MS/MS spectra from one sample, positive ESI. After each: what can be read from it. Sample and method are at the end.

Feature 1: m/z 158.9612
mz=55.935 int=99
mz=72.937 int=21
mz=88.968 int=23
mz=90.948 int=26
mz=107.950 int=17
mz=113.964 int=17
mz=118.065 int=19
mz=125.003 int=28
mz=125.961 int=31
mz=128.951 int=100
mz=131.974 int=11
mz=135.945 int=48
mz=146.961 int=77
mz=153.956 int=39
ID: Likely inorganic or metal-containing ion. Confidence 0.80. Eluted at 2.4 min.

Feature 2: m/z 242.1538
mz=84.960 int=4
mz=91.054 int=100 "C7H7+"
mz=92.058 int=5
mz=102.091 int=26 "C5H12NO+"
mz=123.081 int=3
mz=123.118 int=11
mz=137.097 int=4
mz=150.093 int=13
mz=154.124 int=11
mz=181.103 int=14
mz=189.081 int=3
mz=196.135 int=3
mz=226.099 int=14
mz=242.154 int=56 "precursor"
ID: Composition C16H20NO+; not identified further. This scan alone may not settle the call. Confidence 0.97. Eluted at 2.3 min.

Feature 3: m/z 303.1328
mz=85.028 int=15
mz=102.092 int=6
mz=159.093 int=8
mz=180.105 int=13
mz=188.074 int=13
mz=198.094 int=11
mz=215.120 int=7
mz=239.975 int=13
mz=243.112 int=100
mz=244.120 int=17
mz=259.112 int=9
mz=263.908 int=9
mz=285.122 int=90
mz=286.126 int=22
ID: Losses from the precursor: H2O to 285.122, C2H4O2 to 243.112. Fragments with one fitting formula: 102.092 C5H12NO+, 85.028 C4H5O2+. Formula: undetermined. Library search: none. Eluted at 2.4 min.

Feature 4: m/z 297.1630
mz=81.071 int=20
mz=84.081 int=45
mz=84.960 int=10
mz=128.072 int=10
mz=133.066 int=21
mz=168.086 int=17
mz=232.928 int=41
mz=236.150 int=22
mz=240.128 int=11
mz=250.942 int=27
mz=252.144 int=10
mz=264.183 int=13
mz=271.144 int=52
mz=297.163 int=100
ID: Fragments with one fitting formula: 84.081 C5H10N+, 81.071 C6H9+. Often a marker: 84.081 (lysine or pipecolate immonium); isomers are possible. Formula: undetermined. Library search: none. Eluted at 2.4 min.

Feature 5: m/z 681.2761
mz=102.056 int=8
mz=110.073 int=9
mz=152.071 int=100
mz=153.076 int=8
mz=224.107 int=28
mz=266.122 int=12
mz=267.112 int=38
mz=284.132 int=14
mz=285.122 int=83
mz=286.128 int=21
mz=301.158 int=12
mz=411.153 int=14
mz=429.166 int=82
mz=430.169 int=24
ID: Fragments with one fitting formula: 102.056 C4H8NO2+. Formula: undetermined. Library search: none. Eluted at 2.4 min.

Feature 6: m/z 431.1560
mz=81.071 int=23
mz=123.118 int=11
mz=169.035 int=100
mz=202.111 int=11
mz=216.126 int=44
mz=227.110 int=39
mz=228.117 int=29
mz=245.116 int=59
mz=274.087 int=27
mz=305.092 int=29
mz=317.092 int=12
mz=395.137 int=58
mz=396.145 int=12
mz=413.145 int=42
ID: Losses from the precursor: H2O to 413.145. Fragments with one fitting formula: 81.071 C6H9+. Ranked ion formulas (unconfirmed): C21H27N4O2S2+ 0.12. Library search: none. Eluted at 2.5 min.

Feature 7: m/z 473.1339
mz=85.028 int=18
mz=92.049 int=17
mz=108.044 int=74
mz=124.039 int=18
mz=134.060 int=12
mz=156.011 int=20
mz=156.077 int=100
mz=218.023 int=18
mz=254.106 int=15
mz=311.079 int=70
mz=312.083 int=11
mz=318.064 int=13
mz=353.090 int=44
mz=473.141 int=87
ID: Losses from the precursor: C6H10O5 to 311.079. Fragments with one fitting formula: 124.039 C6H6NO2+, 92.049 C6H6N+, 85.028 C4H5O2+. Formula: undetermined. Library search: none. Eluted at 2.3 min.

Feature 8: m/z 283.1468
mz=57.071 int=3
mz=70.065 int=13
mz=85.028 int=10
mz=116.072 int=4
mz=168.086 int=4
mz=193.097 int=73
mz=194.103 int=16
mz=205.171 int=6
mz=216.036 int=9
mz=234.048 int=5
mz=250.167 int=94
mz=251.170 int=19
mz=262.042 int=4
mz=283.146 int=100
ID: Ranked ion formulas (unconfirmed): C14H23N2O2S+ 0.73. The first would be C14H22N2O2S as [M+H]+. Under C14H23N2O2S+: peaks explained: 205.171 C13H21N2+, 193.097 C10H13N2O2+, 85.028 C4H5O2+, 70.065 C4H8N+. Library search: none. Eluted at 2.2 min.

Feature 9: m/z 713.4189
mz=81.071 int=6 "C6H9+"
mz=84.081 int=38 "C5H10N+"
mz=99.045 int=7
mz=102.092 int=6 "C5H12NO+"
mz=115.040 int=8
mz=123.118 int=34
mz=152.072 int=14
mz=159.067 int=33 "C10H9NO+•"
mz=216.123 int=100 "C10H18NO4+"
mz=217.130 int=7
mz=298.205 int=26 "C19H26N2O+•"
mz=411.037 int=8
mz=656.177 int=7
mz=677.090 int=7
ID: Best ion formula, uncertain: C36H61N2O12+. Confidence 0.67. Eluted at 2.5 min.

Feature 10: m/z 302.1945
mz=62.061 int=7 "C2H8NO+"
mz=81.071 int=26 "C6H9+"
mz=84.081 int=13 "C5H10N+"
mz=93.070 int=7 "C7H9+"
mz=99.081 int=17 "C6H11O+"
mz=102.091 int=100 "C5H12NO+"
mz=106.065 int=50 "C7H8N+"
mz=112.100 int=6
mz=123.118 int=48
mz=143.096 int=6
mz=145.051 int=15
mz=193.141 int=16
mz=202.110 int=22
mz=302.195 int=52 "precursor"
ID: Best ion formula, uncertain: C15H28NO5+. This scan alone may not settle the call. Confidence 0.85. Eluted at 2.2 min.

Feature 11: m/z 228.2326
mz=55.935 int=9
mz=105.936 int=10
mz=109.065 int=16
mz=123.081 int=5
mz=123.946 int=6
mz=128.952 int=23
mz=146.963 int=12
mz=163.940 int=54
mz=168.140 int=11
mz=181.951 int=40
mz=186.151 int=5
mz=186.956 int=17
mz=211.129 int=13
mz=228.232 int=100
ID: Likely inorganic or metal-containing ion. This scan alone may not settle the call. Confidence 0.78. Eluted at 2.5 min.

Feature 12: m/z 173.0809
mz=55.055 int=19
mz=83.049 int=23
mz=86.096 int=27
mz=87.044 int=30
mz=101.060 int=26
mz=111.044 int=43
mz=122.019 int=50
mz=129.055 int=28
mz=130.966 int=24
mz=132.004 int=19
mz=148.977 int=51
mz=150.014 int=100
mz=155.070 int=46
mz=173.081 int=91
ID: Losses from the precursor: H2O to 155.070. Fragments with one fitting formula: 87.044 C4H7O2+, 83.049 C5H7O+, 55.055 C4H7+. Formula: undetermined. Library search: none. Eluted at 2.2 min.

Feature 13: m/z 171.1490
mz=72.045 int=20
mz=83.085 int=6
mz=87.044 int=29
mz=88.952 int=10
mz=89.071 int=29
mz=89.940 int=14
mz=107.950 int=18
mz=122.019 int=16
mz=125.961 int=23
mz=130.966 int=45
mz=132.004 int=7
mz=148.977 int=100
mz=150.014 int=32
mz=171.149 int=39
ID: Best ion formula, uncertain: C9H19N2O+. Some main peaks are unassigned, so the spectrum may be mixed. Eluted at 2.3 min.

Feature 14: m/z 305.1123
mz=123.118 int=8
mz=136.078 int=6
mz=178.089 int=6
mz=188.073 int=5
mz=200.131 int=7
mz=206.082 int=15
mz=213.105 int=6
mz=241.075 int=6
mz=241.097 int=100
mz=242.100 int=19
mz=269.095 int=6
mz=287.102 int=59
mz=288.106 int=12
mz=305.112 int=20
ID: Losses from the precursor: H2O to 287.102, CH2O2 + H2O to 241.097. Formula: undetermined. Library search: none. Eluted at 2.5 min.

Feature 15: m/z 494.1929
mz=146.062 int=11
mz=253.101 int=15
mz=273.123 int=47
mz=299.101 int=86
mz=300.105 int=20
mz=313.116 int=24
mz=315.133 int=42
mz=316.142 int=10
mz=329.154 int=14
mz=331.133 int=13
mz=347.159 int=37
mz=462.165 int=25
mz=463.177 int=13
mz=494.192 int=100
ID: Losses from the precursor: CH4O to 462.165. Ranked ion formulas (unconfirmed): C23H29FN3O8+ 0.10. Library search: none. Eluted at 2.6 min.

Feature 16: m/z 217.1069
mz=83.049 int=15 "C5H7O+"
mz=101.060 int=15 "C5H9O2+"
mz=111.044 int=56 "C6H7O2+"
mz=129.055 int=23 "C6H9O3+"
mz=155.070 int=100 "C8H11O3+"
mz=156.074 int=14
mz=172.953 int=21
mz=173.081 int=84 "C8H13O4+"
mz=176.972 int=15
mz=194.944 int=41
mz=198.115 int=14
mz=200.128 int=83
mz=201.113 int=15
mz=217.107 int=81 "precursor"
ID: Best ion formula, uncertain: C10H17O5+. Confidence 0.66. Eluted at 2.4 min.
Chance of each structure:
- Lactone G (AA-DEG), O=C1CCCCC(=O)OCCOCCO1 as [M+H]+ (0.08)
- bis(2-hydroxyethyl) hexanedioate, O=C(CCCCC(=O)OCCO)OCCO as [M+H-H2O]+ (0.03)
- not listed (0.89)

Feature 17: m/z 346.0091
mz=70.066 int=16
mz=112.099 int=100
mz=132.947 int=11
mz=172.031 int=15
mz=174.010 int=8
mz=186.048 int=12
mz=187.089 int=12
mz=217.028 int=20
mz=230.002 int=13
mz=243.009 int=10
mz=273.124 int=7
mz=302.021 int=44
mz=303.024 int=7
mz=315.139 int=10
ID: Probably not a sample metabolite as such: iron adduct ion, FeC10H14N2O8+. This scan alone may not settle the call. Confidence 0.69. Eluted at 2.4 min.

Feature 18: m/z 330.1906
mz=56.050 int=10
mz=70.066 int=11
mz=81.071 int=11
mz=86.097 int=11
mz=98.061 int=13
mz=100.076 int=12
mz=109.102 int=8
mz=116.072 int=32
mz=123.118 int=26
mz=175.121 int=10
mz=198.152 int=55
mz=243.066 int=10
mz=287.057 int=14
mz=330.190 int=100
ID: Best ion formula, uncertain: C16H28NO6+. This scan alone may not settle the call. Eluted at 2.2 min.

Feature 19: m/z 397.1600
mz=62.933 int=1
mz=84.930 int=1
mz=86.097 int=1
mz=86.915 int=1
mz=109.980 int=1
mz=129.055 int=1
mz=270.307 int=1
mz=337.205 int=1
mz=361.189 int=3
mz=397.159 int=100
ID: Fragments with one fitting formula: 129.055 C6H9O3+, 86.097 C5H12N+. Often a marker: 86.097 (leucine or isoleucine immonium); isomers are possible. Formula: undetermined. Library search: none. Eluted at 2.3 min.

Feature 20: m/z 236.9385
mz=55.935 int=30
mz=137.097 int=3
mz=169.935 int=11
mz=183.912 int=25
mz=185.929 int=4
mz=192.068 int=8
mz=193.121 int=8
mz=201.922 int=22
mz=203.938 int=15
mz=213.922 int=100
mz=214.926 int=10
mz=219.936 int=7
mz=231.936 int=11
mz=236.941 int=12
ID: Likely inorganic or metal-containing ion. Confidence 0.80. Eluted at 2.6 min.

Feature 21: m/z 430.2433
mz=81.070 int=10 "C6H9+"
mz=84.081 int=7 "C5H10N+ tetrahydropyridinium (piperidine type)"
mz=99.044 int=5 "C5H7O2+"
mz=102.091 int=9 "C5H12NO+"
mz=115.039 int=12 "C5H7O3+ from *C(=O)CCC(=O)OC"
mz=123.117 int=29 "C9H15+"
mz=124.120 int=4
mz=159.065 int=28 "C7H11O4+ from *CCOC(=O)CCC(=O)OC"
mz=176.091 int=4 "C7H14NO4+"
mz=216.123 int=100 "C10H18NO4+"
mz=217.126 int=12
mz=242.138 int=4
mz=273.122 int=4
mz=430.243 int=23 "precursor"
ID: [M+H]+ of C21H35NO8, probably COC(=O)CCC(=O)OCCN1C(C)(C)CC(OC(=O)CCC(=O)OC)CC1(C)C. Class: Carboxylic acids and derivatives. Confidence 0.78. Eluted at 2.4 min.
Chance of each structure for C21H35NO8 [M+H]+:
- COC(=O)CCC(=O)OCCN1C(C)(C)CC(OC(=O)CCC(=O)OC)CC1(C)C (0.78)
- not listed (0.22)

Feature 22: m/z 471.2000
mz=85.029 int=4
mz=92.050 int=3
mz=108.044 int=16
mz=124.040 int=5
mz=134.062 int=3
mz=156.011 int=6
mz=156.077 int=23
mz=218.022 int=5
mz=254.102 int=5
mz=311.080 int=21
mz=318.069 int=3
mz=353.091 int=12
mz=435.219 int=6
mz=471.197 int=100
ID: Fragments with one fitting formula: 156.077 C6H10N3O2+, 124.040 C6H6NO2+, 92.050 C6H6N+, 85.029 C4H5O2+. Formula: undetermined. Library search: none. Eluted at 2.3 min.

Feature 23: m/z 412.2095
mz=60.082 int=4 "C3H10N+"
mz=86.096 int=19 "C5H12N+"
mz=104.107 int=100 "C5H14NO+"
mz=105.110 int=6
mz=125.000 int=7 "C2H6O4P+"
mz=184.073 int=95 "C5H15NO4P+"
mz=185.080 int=5
mz=229.147 int=4
mz=394.207 int=6
mz=412.209 int=24 "precursor"
ID: A weak lead: LPC 9:1;O, C17H34NO8P, [M+H]+. Confidence 0.75. Eluted at 2.2 min.

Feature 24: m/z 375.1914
mz=146.060 int=5 "C9H8NO+"
mz=158.062 int=6
mz=172.078 int=7
mz=174.055 int=8 "C10H8NO2+"
mz=187.086 int=14 "C11H11N2O+"
mz=197.071 int=12 "C12H9N2O+"
mz=199.086 int=11 "C12H11N2O+"
mz=213.102 int=6 "C13H13N2O+"
mz=215.081 int=23 "C12H11N2O2+"
mz=243.076 int=15 "C13H11N2O3+"
mz=259.106 int=11 "C14H15N2O3+"
mz=261.086 int=100 "C13H13N2O4+"
mz=262.090 int=16
mz=375.191 int=13 "precursor"
ID: Best ion formula, uncertain: C20H27N2O5+. This scan alone may not settle the call. Confidence 0.56. Eluted at 2.5 min.

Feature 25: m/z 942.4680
mz=83.061 int=11 "C4H7N2+"
mz=86.097 int=4
mz=110.071 int=100 "C5H8N3+"
mz=130.067 int=11
mz=159.091 int=36 "C10H11N2+"
mz=165.077 int=15 "C7H9N4O+"
mz=169.078 int=9
mz=170.062 int=7
mz=195.090 int=10
mz=296.150 int=30
mz=306.119 int=23
mz=324.145 int=33
mz=325.151 int=5
mz=435.185 int=8
ID: [M+H]+ of C43H63N11O13; a weak lead is CC(C)CC(NC(=O)C(CC(C)C)NC(=O)C(CO)NC(=O)C(C)NC(=O)C(CO)NC(=O)C(CCC(=O)O)NC(=O)C(Cc1c[nH]c2ccccc12)NC(=O)C(N)Cc1cnc[nH]1)C(=O)O or something close to it. Confidence 0.67. Eluted at 2.5 min.
Chance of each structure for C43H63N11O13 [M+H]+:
- CC(C)CC(NC(=O)C(CC(C)C)NC(=O)C(CO)NC(=O)C(C)NC(=O)C(CO)NC(=O)C(CCC(=O)O)NC(=O)C(Cc1c[nH]c2ccccc12)NC(=O)C(N)Cc1cnc[nH]1)C(=O)O (0.67)
- not listed (0.33)

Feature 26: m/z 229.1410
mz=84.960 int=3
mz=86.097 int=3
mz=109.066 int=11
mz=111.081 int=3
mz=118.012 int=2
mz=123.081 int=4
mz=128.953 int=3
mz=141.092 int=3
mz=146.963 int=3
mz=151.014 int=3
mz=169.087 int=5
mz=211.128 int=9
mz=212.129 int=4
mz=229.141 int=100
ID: Fragments with one fitting formula: 169.087 C9H13O3+. Formula: undetermined. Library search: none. Eluted at 2.4 min.

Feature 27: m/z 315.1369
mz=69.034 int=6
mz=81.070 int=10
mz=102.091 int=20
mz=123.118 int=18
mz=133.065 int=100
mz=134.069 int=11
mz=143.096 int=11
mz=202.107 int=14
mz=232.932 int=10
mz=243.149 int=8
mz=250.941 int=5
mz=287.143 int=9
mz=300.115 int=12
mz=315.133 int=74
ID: Ranked ion formulas (unconfirmed): C14H23N2O4S+ 0.52. The first would be C14H22N2O4S as [M+H]+. Under C14H23N2O4S+: fragment formulas: 287.143 C13H23N2O3S+, 202.107 C9H16NO4+, 133.065 C9H9O+, 102.091 C5H12NO+, 81.070 C6H9+, 69.034 C4H5O+. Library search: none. Eluted at 2.4 min.

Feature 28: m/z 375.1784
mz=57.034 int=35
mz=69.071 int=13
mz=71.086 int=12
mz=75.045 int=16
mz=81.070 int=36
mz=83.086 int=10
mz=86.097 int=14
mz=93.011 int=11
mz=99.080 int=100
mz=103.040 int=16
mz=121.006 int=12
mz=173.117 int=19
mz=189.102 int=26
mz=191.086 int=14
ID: Fragments with one fitting formula: 86.097 C5H12N+, 83.086 C6H11+, 81.070 C6H9+, 75.045 C3H7O2+, 71.086 C5H11+, 69.071 C5H9+, 57.034 C3H5O+. Formula: undetermined. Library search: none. Eluted at 2.3 min.

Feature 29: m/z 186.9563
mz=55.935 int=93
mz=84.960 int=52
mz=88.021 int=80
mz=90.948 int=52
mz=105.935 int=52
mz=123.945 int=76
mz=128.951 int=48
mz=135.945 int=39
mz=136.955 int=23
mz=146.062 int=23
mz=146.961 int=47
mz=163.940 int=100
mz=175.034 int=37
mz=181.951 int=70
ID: Likely inorganic or metal-containing ion. Confidence 0.80. Eluted at 2.3 min.

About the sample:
Organism or sample type: Homo sapiens
MS platform: Q Exactive
Preparation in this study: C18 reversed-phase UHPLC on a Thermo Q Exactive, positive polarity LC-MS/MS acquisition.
Method: C18 RP-UHPLC, positive mode, Q Exactive
Material: blood plasma
Title: ONR HumanStudy
Tags: Sleep
MassIVE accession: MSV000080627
